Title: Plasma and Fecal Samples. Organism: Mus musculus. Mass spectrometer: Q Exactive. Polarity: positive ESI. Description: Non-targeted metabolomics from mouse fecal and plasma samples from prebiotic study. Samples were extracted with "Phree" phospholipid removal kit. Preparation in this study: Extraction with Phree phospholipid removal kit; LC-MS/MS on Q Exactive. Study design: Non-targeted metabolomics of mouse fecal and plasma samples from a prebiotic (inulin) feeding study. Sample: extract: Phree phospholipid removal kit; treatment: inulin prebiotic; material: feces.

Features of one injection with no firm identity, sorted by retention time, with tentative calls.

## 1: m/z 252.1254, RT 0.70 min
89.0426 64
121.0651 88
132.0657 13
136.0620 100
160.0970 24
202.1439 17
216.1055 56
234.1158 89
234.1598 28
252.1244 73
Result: Mass differences fit H2O to 234.1158, 2 H2O to 216.1055. Fragments with one fitting formula: 160.0970 C7H14NO3+, 132.0657 C5H10NO3+. Formula: undetermined. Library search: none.

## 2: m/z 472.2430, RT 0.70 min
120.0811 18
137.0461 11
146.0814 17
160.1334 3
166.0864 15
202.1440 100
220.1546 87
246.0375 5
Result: Fragments with one fitting formula: 146.0814 C6H12NO3+, 137.0461 C5H5N4O+, 120.0811 C8H10N+. Formula: undetermined. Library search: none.

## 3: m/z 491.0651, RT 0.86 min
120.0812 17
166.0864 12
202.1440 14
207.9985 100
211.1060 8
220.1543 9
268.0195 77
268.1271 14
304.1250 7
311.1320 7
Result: Fragments with one fitting formula: 120.0812 C8H10N+. Formula: undetermined. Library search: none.

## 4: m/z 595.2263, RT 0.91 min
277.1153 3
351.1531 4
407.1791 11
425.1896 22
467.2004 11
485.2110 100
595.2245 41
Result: Formula candidates: C29H36N2NaO10+ (94% of fragment height). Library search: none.

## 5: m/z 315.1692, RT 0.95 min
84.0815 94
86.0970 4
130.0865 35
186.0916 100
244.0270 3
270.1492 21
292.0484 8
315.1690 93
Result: Mass differences fit CH3NO to 270.1492. Fragments with one fitting formula: 130.0865 C6H12NO2+, 84.0815 C5H10N+. Formula candidates: C18H23N2O3+ (66% of fragment height). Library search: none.

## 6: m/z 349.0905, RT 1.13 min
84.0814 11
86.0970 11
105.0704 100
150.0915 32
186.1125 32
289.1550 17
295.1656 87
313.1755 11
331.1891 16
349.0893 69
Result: Fragments with one fitting formula: 105.0704 C8H9+, 86.0970 C5H12N+, 84.0814 C5H10N+. Formula: undetermined. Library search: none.

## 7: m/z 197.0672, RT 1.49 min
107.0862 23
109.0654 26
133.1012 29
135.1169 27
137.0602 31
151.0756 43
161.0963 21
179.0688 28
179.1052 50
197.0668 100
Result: Formula: undetermined. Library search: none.

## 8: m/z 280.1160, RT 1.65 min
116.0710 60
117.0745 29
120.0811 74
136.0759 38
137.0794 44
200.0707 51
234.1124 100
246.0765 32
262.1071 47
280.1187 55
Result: Fragments with one fitting formula: 136.0759 C8H10NO+, 120.0811 C8H10N+, 116.0710 C5H10NO2+. Formula: undetermined. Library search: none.

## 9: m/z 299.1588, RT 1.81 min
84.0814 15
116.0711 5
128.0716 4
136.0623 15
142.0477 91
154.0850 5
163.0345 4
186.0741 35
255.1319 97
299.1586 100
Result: Fragments with one fitting formula: 116.0711 C5H10NO2+, 84.0814 C5H10N+. Formula: undetermined. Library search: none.

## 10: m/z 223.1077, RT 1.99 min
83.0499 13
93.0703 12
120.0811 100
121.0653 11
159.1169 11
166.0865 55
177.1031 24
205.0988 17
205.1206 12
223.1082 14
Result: [M+H]+ of C11H14N2O3; a weak lead is Glycyl-phenylalanine, NCC(=O)NC(Cc1ccccc1)C(=O)O or something close to it. Class: Carboxylic acids and derivatives.
Possible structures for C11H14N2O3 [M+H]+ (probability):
  Glycyl-phenylalanine, NCC(=O)NC(Cc1ccccc1)C(=O)O: 62%
  none of these: 38%
Peak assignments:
  223.1082 C11H15N2O3+ precursor
  177.1031 C10H13N2O+
  166.0865 C9H12NO2+
  121.0653 C8H9O+
  120.0811 C8H10N+
  93.0703 C7H9+
  83.0499 C5H7O+

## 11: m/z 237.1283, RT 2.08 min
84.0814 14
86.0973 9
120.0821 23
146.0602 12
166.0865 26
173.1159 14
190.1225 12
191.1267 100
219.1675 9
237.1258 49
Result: Fragments with one fitting formula: 86.0973 C5H12N+, 84.0814 C5H10N+. Formula: undetermined. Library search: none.

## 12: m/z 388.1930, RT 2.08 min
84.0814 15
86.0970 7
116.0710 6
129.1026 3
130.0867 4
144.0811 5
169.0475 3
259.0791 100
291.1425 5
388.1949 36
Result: Fragments with one fitting formula: 144.0811 C10H10N+, 116.0710 C5H10NO2+, 86.0970 C5H12N+, 84.0814 C5H10N+. Formula: undetermined. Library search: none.

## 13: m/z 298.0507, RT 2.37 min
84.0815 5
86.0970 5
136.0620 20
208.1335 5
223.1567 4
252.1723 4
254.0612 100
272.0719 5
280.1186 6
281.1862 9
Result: Mass differences fit CO2 to 254.0612. Fragments with one fitting formula: 84.0815 C5H10N+. Formula: undetermined. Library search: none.

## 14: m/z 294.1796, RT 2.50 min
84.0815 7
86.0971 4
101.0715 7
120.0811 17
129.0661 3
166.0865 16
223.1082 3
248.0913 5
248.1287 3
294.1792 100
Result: Fragments with one fitting formula: 129.0661 C5H9N2O2+, 120.0811 C8H10N+, 101.0715 C4H9N2O+, 86.0971 C5H12N+, 84.0815 C5H10N+. Formula: undetermined. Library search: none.

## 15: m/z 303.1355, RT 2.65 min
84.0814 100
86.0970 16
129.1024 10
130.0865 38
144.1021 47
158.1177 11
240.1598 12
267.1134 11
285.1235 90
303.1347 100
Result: Formula candidates: C16H19N2O4+ (77% of fragment height). If right, neutral C16H18N2O4, [M+H]+. If C16H19N2O4+: fragments: 285.1235 C16H17N2O3+, 267.1134 C16H15N2O2+, 144.1021 C7H14NO2+, 130.0865 C6H12NO2+, 129.1024 C6H13N2O+, 86.0970 C5H12N+, 84.0814 C5H10N+. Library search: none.

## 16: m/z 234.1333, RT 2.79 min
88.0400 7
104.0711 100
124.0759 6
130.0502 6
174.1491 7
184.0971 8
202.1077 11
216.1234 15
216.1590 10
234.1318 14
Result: Tentatively Methyl pantothenate, COC(=O)CCNC(=O)C(O)C(C)(C)CO (C10H19NO5, [M+H]+). Class: Carboxylic acids and derivatives.
Possible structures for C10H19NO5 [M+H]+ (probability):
  Methyl pantothenate, COC(=O)CCNC(=O)C(O)C(C)(C)CO: 62%
  none of these: 38%
Peak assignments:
  234.1318 C10H20NO5+ precursor
  216.1234 C10H18NO4+
  202.1077 C9H16NO4+
  184.0971 C9H14NO3+
  130.0502 C5H8NO3+
  124.0759 C7H10NO+
  104.0711 C4H10NO2+
  88.0400 C3H6NO2+

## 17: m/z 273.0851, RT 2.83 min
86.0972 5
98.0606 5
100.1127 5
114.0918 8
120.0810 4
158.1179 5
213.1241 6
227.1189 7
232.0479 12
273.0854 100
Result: Ion formula C12H14N2NaO4+; adduct and structure open. Another ion of the same compound would help confirm this.

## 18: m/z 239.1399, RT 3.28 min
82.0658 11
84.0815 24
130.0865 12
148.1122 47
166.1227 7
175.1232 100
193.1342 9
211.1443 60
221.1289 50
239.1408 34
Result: Tentative composition C12H19N2O3+. Class: Carboxylic acids and derivatives.
Possible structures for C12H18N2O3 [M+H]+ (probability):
  2-amino-6-(2-formyl-5-methylpyrrol-1-yl)hexanoic acid, Cc1ccc(C=O)n1CCCCC(N)C(=O)O (in silico): 19%
  none of these: 81%
Peak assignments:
  239.1408 C12H19N2O3+ precursor
  221.1289 C12H17N2O2+
  211.1443 C11H19N2O2+
  193.1342 C11H17N2O+
  175.1232 C11H15N2+
  166.1227 C10H16NO+
  148.1122 C10H14N+
  130.0865 C6H12NO2+
  84.0815 C5H10N+
  82.0658 C5H8N+

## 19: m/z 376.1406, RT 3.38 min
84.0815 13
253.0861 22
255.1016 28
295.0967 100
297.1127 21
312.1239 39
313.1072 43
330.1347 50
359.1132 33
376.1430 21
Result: Tentative composition C19H22NO7+.
Peak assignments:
  376.1430 C19H22NO7+ precursor
  359.1132 C19H19O7+
  330.1347 C18H20NO5+
  313.1072 C18H17O5+
  312.1239 C18H18NO4+
  297.1127 C18H17O4+
  295.0967 C18H15O4+
  255.1016 C16H15O3+
  253.0861 C16H13O3+
  84.0815 C5H10N+

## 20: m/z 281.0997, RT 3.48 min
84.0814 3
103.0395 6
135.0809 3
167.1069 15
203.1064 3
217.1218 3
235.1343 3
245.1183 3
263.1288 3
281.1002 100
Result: Fragments with one fitting formula: 135.0809 C9H11O+, 103.0395 C4H7O3+, 84.0814 C5H10N+. Formula: undetermined. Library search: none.

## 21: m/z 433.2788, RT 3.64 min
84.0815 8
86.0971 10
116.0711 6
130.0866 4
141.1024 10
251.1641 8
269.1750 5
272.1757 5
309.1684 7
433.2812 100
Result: Fragments with one fitting formula: 141.1024 C7H13N2O+, 130.0866 C6H12NO2+, 116.0711 C5H10NO2+, 86.0971 C5H12N+, 84.0815 C5H10N+. Formula candidates: C18H37N6O6+ (96% of fragment height). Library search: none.

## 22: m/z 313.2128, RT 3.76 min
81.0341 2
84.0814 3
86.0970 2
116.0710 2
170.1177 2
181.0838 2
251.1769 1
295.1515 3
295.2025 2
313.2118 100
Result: Ion formula C16H29N2O4+; adduct and structure open. This scan alone may not settle the call.
Peak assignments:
  313.2118 C16H29N2O4+ precursor
  295.2025 C16H27N2O3+
  251.1769 C14H23N2O2+
  170.1177 C9H16NO2+
  116.0710 C5H10NO2+
  86.0970 C5H12N+
  84.0814 C5H10N+
  81.0341 C5H5O+

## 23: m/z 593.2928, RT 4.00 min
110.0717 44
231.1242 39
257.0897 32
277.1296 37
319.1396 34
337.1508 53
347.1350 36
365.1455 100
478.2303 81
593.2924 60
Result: Formula: undetermined. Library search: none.

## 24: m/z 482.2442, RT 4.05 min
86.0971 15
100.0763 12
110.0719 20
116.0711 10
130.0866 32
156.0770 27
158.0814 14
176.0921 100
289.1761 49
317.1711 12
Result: Fragments with one fitting formula: 158.0814 C7H12NO3+, 156.0770 C6H10N3O2+, 130.0866 C6H12NO2+, 116.0711 C5H10NO2+, 100.0763 C5H10NO+, 86.0971 C5H12N+. Formula: undetermined. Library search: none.

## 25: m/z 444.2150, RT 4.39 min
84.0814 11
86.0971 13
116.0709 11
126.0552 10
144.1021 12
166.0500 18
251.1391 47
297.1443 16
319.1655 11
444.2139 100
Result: Ion C23H30N3O6+, likely [M+H]+ of C23H29N3O6; structure open. Class: Carboxylic acids and derivatives.
Peak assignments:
  444.2139 C23H30N3O6+ precursor
  319.1655 C17H23N2O4+
  297.1443 C14H21N2O5+
  251.1391 C13H19N2O3+
  166.0500 C8H8NO3+
  144.1021 C7H14NO2+
  126.0552 C6H8NO2+
  116.0709 C5H10NO2+
  86.0971 C5H12N+
  84.0814 C5H10N+

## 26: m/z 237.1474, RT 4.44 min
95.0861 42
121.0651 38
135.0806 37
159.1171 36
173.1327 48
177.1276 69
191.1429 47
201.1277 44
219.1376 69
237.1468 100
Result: Mass differences fit H2O to 219.1376, CH2O2 to 191.1429, C2H4O2 to 177.1276, CH2O2 + H2O to 173.1327. Fragments with one fitting formula: 173.1327 C13H17+, 159.1171 C12H15+, 135.0806 C9H11O+, 121.0651 C8H9O+, 95.0861 C7H11+. Formula: undetermined. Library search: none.

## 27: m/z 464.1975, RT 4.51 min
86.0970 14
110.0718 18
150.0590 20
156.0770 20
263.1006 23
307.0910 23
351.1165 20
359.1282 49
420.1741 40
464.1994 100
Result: Fragments with one fitting formula: 156.0770 C6H10N3O2+, 86.0970 C5H12N+. Formula: undetermined. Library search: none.

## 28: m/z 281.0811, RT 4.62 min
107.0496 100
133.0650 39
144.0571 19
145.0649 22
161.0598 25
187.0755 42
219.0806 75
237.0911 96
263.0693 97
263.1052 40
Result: Ion C17H13O4+, likely [M+H]+ of C17H12O4; structure open.
Peak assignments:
  237.0911 C16H13O2+
  219.0806 C16H11O+
  161.0598 C10H9O2+
  145.0649 C10H9O+
  144.0571 C10H8O+•
  133.0650 C9H9O+
  107.0496 C7H7O+

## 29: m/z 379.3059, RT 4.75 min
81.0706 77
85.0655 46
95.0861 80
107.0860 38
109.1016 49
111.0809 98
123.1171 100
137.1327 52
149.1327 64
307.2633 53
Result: Fragments with one fitting formula: 149.1327 C11H17+, 137.1327 C10H17+, 123.1171 C9H15+, 111.0809 C7H11O+, 109.1016 C8H13+, 107.0860 C8H11+, 95.0861 C7H11+, 85.0655 C5H9O+, 81.0706 C6H9+. Formula: undetermined. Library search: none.

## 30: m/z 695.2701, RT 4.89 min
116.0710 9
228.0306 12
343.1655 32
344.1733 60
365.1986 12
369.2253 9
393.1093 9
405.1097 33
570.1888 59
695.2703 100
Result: Fragments with one fitting formula: 116.0710 C5H10NO2+. Formula: undetermined. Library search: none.
